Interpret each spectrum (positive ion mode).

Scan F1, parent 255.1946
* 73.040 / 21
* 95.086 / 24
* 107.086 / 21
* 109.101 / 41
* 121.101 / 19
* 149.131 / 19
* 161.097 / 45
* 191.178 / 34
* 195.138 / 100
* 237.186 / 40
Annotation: C15H27O3+; most likely C15H26O3 as [M+H]+. No structure assigned. Confidence 0.81. Retention 770 s. Collision energy 30.
Assigned peaks: 95.086 C7H11+ | 107.086 C8H11+ | 109.101 C8H13+ | 121.101 C9H13+ | 237.186 C15H25O2+

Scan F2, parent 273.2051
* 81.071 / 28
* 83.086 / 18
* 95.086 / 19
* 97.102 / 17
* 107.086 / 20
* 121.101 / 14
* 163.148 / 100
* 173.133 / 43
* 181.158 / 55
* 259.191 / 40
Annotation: C15H29O4+; most likely C15H28O4 as [M+H]+. No structure assigned. Class: Fatty Acyls. Confidence 0.98. Retention 771 s. Collision energy 30.
Chance of each structure for C15H28O4 [M+H]+: 0.15 Dimethyl brassylate, COC(=O)CCCCCCCCCCCC(=O)OC | 0.85 not listed
Assigned peaks: 81.071 C6H9+ | 83.086 C6H11+ | 95.086 C7H11+ | 97.102 C7H13+ | 107.086 C8H11+ | 121.101 C9H13+ | 163.148 C12H19+ | 173.133 C13H17+ | 259.191 C14H27O4+

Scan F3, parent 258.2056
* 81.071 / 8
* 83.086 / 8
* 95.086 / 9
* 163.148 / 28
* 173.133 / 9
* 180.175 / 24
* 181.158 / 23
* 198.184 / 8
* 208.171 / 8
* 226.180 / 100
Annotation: C14H28NO3+; most likely C14H27NO3 as [M+H]+. No structure assigned. Retention 770 s. Collision energy 30.

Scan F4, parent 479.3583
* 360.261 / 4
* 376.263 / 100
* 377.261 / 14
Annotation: Candidate ion formulas, none certain: C26H47N4O4+ (56% of fragment height). Retention 772 s. Collision energy 30.

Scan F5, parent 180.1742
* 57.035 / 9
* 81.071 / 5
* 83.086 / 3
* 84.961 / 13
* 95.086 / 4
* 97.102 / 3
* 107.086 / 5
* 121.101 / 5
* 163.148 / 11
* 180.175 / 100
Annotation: Ion formula C12H22N+; adduct and structure open. Possibly formed in the source. Confidence 1.00. Retention 773 s. Collision energy 30.
Assigned peaks: 81.071 C6H9+ | 83.086 C6H11+ | 95.086 C7H11+ | 97.102 C7H13+ | 107.086 C8H11+ | 121.101 C9H13+ | 163.148 C12H19+ | 180.175 precursor

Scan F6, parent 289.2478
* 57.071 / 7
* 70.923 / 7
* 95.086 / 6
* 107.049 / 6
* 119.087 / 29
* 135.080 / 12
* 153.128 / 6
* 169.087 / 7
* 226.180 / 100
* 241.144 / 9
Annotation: Unassigned. Retention 769 s. Collision energy 30.

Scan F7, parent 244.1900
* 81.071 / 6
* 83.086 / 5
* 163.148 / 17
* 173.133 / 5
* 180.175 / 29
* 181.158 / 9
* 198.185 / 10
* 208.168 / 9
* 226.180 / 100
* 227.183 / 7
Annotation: C13H26NO3+; most likely C13H25NO3 as [M+H]+. No structure assigned. Retention 769 s. Collision energy 30.

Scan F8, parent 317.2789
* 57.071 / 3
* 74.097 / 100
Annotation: Tentative composition C17H37N2O3+. Confidence 0.65. Retention 771 s. Collision energy 30.
Assigned peaks: 74.097 C4H12N+

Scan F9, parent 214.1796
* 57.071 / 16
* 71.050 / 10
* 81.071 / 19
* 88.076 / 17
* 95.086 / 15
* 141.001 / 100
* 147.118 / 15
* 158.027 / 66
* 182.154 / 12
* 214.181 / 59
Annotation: C12H24NO2+; most likely C12H20O2 as [M+NH4]+. No structure assigned. Some main peaks are unassigned, so the spectrum may be mixed. Retention 772 s. Collision energy 30.

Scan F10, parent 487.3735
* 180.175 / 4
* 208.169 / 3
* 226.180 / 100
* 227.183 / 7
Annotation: Ion formula C26H51N2O6+; adduct and structure open. This ion alone may not settle the call. Retention 772 s. Collision energy 30.

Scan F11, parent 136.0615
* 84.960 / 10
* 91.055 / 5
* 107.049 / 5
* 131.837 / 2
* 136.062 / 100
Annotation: Ion formula C5H6N5+; adduct and structure open. Retention 772 s. Collision energy 30.

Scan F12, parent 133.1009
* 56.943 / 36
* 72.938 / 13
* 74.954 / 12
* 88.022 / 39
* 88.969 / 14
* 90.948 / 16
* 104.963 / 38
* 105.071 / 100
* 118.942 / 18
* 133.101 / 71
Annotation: Mass differences fit C2H4 to 105.071. Low-mass fragments fit 105.071 C8H9+. Retention 772 s. Collision energy 30.

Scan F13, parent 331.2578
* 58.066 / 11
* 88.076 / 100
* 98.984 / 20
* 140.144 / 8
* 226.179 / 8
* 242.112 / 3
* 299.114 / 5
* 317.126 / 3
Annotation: Low-mass fragments fit 140.144 C9H18N+, 88.076 C4H10NO+. Candidate ion formulas, none certain: C17H35N2O4+ (42% of fragment height). Retention 770 s. Collision energy 30.

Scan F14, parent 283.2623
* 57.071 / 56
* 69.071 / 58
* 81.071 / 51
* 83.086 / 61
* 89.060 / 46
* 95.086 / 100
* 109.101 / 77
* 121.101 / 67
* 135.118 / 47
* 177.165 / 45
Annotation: C18H35O2+; most likely C18H34O2 as [M+H]+. No structure assigned. Confidence 0.78. Retention 769 s. Collision energy 30.
Assigned peaks: 57.071 C4H9+ | 69.071 C5H9+ | 81.071 C6H9+ | 83.086 C6H11+ | 95.086 C7H11+ | 109.101 C8H13+ | 121.101 C9H13+ | 135.118 C10H15+

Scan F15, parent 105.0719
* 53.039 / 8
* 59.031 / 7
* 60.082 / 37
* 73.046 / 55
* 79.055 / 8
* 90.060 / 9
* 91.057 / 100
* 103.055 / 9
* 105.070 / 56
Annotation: Mass differences fit CH4O to 73.046. Low-mass fragments fit 103.055 C8H7+, 79.055 C6H7+. Retention 770 s. Collision energy 30.

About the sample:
Species: Homo sapiens
Mass spectrometer: Agilent 6545 QTOF
This injection: strain: MDA-MB-231; extract: 80% methanol; genotype: KDM2B knockdown (shKDM2B); material: breast cancer cells; chromatography: Reversed phase; Agilent InfityLab Poroshell 120 SB-C18 (100 x 2.1mm, 2.7um)
Dataset: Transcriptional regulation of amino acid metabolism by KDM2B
